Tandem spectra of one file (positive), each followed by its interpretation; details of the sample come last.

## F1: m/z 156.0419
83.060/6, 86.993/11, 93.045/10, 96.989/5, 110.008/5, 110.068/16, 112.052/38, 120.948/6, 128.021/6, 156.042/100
Ion formula probably C3H11NO4P+. It comes off at 14 s.

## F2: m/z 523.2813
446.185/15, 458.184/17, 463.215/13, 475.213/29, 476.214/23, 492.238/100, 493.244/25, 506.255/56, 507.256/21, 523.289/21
Losses from the precursor: NH3 to 506.255. Tentative formulas, best first: C30H39N2O6+, score 0.44. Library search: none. It comes off at 56 s.

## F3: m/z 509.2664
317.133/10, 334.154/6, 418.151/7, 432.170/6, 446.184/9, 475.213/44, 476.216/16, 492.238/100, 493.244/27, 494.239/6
No confident formula. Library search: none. It comes off at 68 s.

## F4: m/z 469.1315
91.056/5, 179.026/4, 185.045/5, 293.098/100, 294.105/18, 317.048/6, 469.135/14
Ion formula probably C19H26NaO12+. It comes off at 143 s.

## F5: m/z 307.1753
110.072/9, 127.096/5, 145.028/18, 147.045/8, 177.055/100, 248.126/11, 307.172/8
[M+H]+ of C15H22N4O3, probably Feruloyl agmatine, COc1cc(C=CC(=O)NCCCCNC(=N)N)ccc1O. Class: Cinnamic acids and derivatives. (p = 0.83). It comes off at 147 s.
Peak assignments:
  m/z 110.072 C5H8N3+
  m/z 145.028 C9H5O2+
  m/z 147.045 C9H7O2+ coumaroyl acylium
  m/z 177.055 C10H9O3+ feruloyl acylium
  m/z 248.126 C12H16N4O2+•
Possible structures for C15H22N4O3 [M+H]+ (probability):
  Feruloyl agmatine, COc1cc(C=CC(=O)NCCCCNC(=N)N)ccc1O 0.83
  none of these 0.17

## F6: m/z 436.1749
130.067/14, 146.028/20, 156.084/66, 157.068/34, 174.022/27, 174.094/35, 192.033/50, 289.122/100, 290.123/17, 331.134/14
No confident formula. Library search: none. It comes off at 155 s.

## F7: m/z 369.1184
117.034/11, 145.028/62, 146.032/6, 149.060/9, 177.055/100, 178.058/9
Tentatively 3-O-Feruloylquinic acid, COc1cc(C=CC(=O)OC2CC(O)(C(=O)O)CC(O)C2O)ccc1O (C17H20O9, [M+H]+). Class: Organooxygen compounds. (p = 0.68). It comes off at 160 s.
Peak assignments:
  m/z 117.034 C8H5O+
  m/z 145.028 C9H5O2+
  m/z 149.060 C9H9O2+
  m/z 177.055 C10H9O3+
Possible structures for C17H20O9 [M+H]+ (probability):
  3-O-Feruloylquinic acid, COc1cc(C=CC(=O)OC2CC(O)(C(=O)O)CC(O)C2O)ccc1O 0.68
  COc1ccc(C=CC(=O)OC2CC(O)(C(=O)O)CC(O)C2O)cc1O 0.08
  4-Feruloylquinic acid, COc1cc(C=CC(=O)OC2C(O)CC(O)(C(=O)O)CC2O)ccc1O 0.04
  none of these 0.20

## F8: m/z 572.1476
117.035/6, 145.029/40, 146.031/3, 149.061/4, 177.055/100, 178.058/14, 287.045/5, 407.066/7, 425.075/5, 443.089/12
Tentative formulas, best first: C28H25F3N3O5S+, score 0.44. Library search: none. It comes off at 161 s.

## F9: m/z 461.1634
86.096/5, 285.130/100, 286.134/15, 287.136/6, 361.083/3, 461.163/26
Ion formula probably C18H30NaO12+. (p = 0.85). It comes off at 173 s.
Peak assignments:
  m/z 285.130 C12H22NaO6+
  m/z 461.163 precursor

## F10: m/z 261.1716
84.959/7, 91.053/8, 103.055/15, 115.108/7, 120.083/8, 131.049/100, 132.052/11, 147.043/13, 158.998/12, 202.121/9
Ion formula probably C14H21N4O+. (p = 0.76). It comes off at 175 s.
Peak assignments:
  m/z 103.055 C8H7+
  m/z 131.049 C9H7O+
  m/z 147.043 C7H5N3O+•
Possible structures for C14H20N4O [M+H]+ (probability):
  N-[4-(diaminomethylideneamino)butyl]-3-phenylprop-2-enamide, N=C(N)NCCCCNC(=O)C=Cc1ccccc1 (in silico) 0.11
  none of these 0.89

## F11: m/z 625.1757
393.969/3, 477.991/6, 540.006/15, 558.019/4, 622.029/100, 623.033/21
Ion formula C28H33O16+; adduct and structure open. Some main peaks are unassigned, so the spectrum may be mixed. It comes off at 175 s.

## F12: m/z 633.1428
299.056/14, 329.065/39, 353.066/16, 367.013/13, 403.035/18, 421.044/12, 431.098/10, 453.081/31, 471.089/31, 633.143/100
Likely 2''-O-Galactopyranosylorientin, O=c1cc(-c2ccc(O)c(O)c2)oc2c(C3OC(CO)C(O)C(O)C3OC3OC(CO)C(O)C(O)C3O)c(O)cc(O)c12 or a close isomer (C27H30O16, [M+Na]+). Class: Flavonoids. (p = 0.86). It comes off at 188 s.
Peak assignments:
  m/z 299.056 C16H11O6+
  m/z 329.065 C17H13O7+
  m/z 353.066 C19H13O7+
  m/z 367.013 C9H12NaO14+
  m/z 403.035 C11H15O16+
  m/z 431.098 C21H19O10+
  m/z 453.081 C21H18NaO10+
  m/z 471.089 C21H20NaO11+
  m/z 633.143 precursor
Possible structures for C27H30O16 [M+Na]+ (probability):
  2''-O-Galactopyranosylorientin, O=c1cc(-c2ccc(O)c(O)c2)oc2c(C3OC(CO)C(O)C(O)C3OC3OC(CO)C(O)C(O)C3O)c(O)cc(O)c12 0.16
  Lutonarin, O=c1cc(-c2ccc(O)c(O)c2)oc2cc(OC3OC(CO)C(O)C(O)C3O)c(C3OC(CO)C(O)C(O)C3O)c(O)c12 0.04
  none of these 0.80

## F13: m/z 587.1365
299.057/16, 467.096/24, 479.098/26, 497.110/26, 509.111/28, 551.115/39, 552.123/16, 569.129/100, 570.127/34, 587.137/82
Likely Schaftoside, O=c1cc(-c2ccc(O)cc2)oc2c(C3OCC(O)C(O)C3O)c(O)c(C3OC(CO)C(O)C(O)C3O)c(O)c12 or a close isomer (C26H28O14, [M+Na]+). Class: Flavonoids. (p = 0.72). It comes off at 191 s.
Peak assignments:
  m/z 299.057 C7H16NaO11+
  m/z 479.098 C25H19O10+
  m/z 569.129 C26H26NaO13+
  m/z 587.137 precursor
Possible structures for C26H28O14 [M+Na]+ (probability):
  Schaftoside, O=c1cc(-c2ccc(O)cc2)oc2c(C3OCC(O)C(O)C3O)c(O)c(C3OC(CO)C(O)C(O)C3O)c(O)c12 0.36
  Isoschaftoside, O=c1cc(-c2ccc(O)cc2)oc2c(C3OC(CO)C(O)C(O)C3O)c(O)c(C3OCC(O)C(O)C3O)c(O)c12 0.15
  Apigenin 6-C-glucoside 8-C-arabinoside, O=c1cc(-c2ccc(O)cc2)oc2c(C3OC(CO)C(O)C3O)c(O)c(C3OC(CO)C(O)C(O)C3O)c(O)c12 0.11
  COc1ccc(-c2cc(=O)c3c(O)c(C4OCC(O)C(O)C4O)c(O)c(C4OCC(O)C(O)C4O)c3o2)cc1O 0.05
  O=c1cc(-c2ccc(O)cc2)oc2c(C3OC(CO)C(O)C(O)C3O)c(O)c(C3OC(CO)C(O)C3O)c(O)c12 0.03
  none of these 0.30

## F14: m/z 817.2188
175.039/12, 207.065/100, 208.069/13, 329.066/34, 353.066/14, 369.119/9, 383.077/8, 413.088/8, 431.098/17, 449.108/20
[M+H]+ of C38H40O20; a weak lead is 7-O-(6-sinapoylglucosyl)isoorientin, COc1cc(C=CC(=O)OCC2OC(Oc3cc4oc(-c5ccc(O)c(O)c5)cc(=O)c4c(O)c3C3OC(CO)C(O)C(O)C3O)C(O)C(O)C2O)cc(OC)c1O or something close to it. Class: Flavonoids. (p = 0.53). It comes off at 202 s.
Peak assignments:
  m/z 175.039 C10H7O3+
  m/z 207.065 C11H11O4+
  m/z 329.066 C17H13O7+
  m/z 353.066 C19H13O7+
  m/z 369.119 C17H21O9+
  m/z 383.077 C20H15O8+
  m/z 413.088 C21H17O9+
  m/z 431.098 C21H19O10+
  m/z 449.108 C21H21O11+
Possible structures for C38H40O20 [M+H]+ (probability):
  7-O-(6-sinapoylglucosyl)isoorientin, COc1cc(C=CC(=O)OCC2OC(Oc3cc4oc(-c5ccc(O)c(O)c5)cc(=O)c4c(O)c3C3OC(CO)C(O)C(O)C3O)C(O)C(O)C2O)cc(OC)c1O 0.27
  none of these 0.73

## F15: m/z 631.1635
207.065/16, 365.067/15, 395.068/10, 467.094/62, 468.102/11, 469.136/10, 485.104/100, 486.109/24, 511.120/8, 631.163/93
[M+Na]+ of C28H32O15; a weak lead is COc1cc(-c2cc(=O)c3c(O)c(C4OC(CO)C(O)C(O)C4OC4OC(C)C(O)C(O)C4O)c(O)cc3o2)ccc1O or something close to it. (p = 0.52). It comes off at 207 s.
Peak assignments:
  m/z 207.065 C11H11O4+
  m/z 467.094 C22H20NaO10+
  m/z 468.102 C22H21NaO10+•
  m/z 469.136 C21H25O12+
  m/z 485.104 C22H22NaO11+
  m/z 511.120 C24H24NaO11+
  m/z 631.163 precursor

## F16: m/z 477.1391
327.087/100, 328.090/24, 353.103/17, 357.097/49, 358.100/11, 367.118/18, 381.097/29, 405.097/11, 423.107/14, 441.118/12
Likely COc1cc(-c2cc(=O)c3c(O)c(C4OC(CO)C(O)C(O)C4O)c(OC)cc3o2)ccc1O or a close isomer (C23H24O11, [M+H]+). (p = 0.82). It comes off at 213 s.
Peak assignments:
  m/z 327.087 C18H15O6+
  m/z 353.103 C20H17O6+
  m/z 357.097 C19H17O7+
  m/z 367.118 C21H19O6+
  m/z 381.097 C21H17O7+
  m/z 405.097 C23H17O7+
  m/z 423.107 C23H19O8+
  m/z 441.118 C23H21O9+

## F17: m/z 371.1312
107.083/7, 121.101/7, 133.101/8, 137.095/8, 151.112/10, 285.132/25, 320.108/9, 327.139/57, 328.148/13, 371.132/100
Losses from the precursor: C3H2O3 to 285.132. By mass alone: 151.112 C10H15O+, 133.101 C10H13+, 121.101 C9H13+. No confident formula. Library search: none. It comes off at 218 s.

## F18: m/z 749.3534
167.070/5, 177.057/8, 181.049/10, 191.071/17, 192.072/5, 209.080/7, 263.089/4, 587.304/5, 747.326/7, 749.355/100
No confident formula. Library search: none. It comes off at 237 s.

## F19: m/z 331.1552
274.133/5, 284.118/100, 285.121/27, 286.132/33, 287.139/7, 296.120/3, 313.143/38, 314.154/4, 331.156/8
Ion formula probably C20H19N4O+. (p = 0.54). It comes off at 238 s.
Peak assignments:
  m/z 274.133 C18H16N3+
  m/z 284.118 C19H14N3+
  m/z 331.156 precursor

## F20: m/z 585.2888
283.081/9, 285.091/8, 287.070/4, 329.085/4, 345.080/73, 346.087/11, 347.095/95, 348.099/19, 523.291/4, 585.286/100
Likely formula C27H46O12 ([M+Na]+, ion C27H46NaO12+). (p = 0.83). It comes off at 246 s.
Peak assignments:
  m/z 283.081 C13H15O7+
  m/z 285.091 C20H13O2+
  m/z 287.070 C19H11O3+
  m/z 329.085 C12H18NaO9+
  m/z 345.080 C12H18NaO10+
  m/z 347.095 C12H20NaO10+
  m/z 585.286 precursor

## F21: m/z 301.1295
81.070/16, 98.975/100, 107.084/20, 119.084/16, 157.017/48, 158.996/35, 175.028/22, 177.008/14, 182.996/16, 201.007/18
By mass alone: 81.070 C6H9+. No confident formula. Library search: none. It comes off at 247 s.

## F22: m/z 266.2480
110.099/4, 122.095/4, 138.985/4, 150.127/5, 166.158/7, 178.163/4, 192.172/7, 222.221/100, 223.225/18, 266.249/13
Tentative formulas, best first: C17H32NO+, score 0.37. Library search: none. It comes off at 253 s.

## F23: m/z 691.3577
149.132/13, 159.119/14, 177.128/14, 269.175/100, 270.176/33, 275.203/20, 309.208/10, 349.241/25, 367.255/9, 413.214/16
By mass alone: 149.132 C11H17+. No confident formula. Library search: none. It comes off at 281 s.

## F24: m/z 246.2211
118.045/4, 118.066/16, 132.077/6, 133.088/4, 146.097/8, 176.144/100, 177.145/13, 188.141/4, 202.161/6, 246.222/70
Likely formula C17H27N ([M+H]+, ion C17H28N+). (p = 0.87). It comes off at 294 s.
Peak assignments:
  m/z 118.066 C8H8N+
  m/z 146.097 C10H12N+
  m/z 176.144 C12H18N+
  m/z 246.222 precursor

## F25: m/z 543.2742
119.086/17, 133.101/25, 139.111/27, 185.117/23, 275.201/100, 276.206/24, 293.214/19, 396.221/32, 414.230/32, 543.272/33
Ion formula probably C29H44NaO6S+. Another ion of the same compound would help confirm this. (p = 0.66). It comes off at 295 s.
Peak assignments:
  m/z 119.086 C9H11+
  m/z 133.101 C10H13+
  m/z 139.111 C9H15O+
  m/z 185.117 C10H17O3+
  m/z 275.201 C18H27O2+
  m/z 293.214 C15H33O3S+
  m/z 543.272 precursor

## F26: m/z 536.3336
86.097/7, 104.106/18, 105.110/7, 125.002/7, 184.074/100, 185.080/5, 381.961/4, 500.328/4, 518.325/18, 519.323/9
Tentatively the lipid LPC 18:2;O (C26H50NO8P, [M+H]+). (p = 0.93). It comes off at 322 s.
Peak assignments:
  m/z 86.097 C5H12N+
  m/z 104.106 C5H14NO+
  m/z 184.074 C5H15NO4P+
  m/z 518.325 C26H49NO7P+

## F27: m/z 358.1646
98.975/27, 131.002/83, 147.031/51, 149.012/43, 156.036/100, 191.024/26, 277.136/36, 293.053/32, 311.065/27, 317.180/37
No confident formula. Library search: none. It comes off at 354 s.

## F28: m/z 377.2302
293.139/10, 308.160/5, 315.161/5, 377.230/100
Ion formula probably C20H34NaO5+. It comes off at 375 s.

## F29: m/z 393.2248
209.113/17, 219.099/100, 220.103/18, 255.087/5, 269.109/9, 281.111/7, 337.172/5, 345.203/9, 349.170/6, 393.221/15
No confident formula. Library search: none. It comes off at 388 s.

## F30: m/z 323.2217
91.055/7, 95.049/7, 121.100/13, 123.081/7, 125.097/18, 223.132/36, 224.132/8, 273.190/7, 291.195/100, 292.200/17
Tentatively the lipid FA 18:4;O2 methyl ester (C19H30O4, [M+H]+). (p = 0.67). It comes off at 420 s.
Peak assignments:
  m/z 91.055 C7H7+
  m/z 95.049 C6H7O+
  m/z 123.081 C8H11O+
  m/z 125.097 C8H13O+
  m/z 291.195 C18H27O3+

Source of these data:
Source: Acinonyx jubatus
Mass spectrometer: maXis
This injection: material: Grass mix - kikuya / bermuda
Study: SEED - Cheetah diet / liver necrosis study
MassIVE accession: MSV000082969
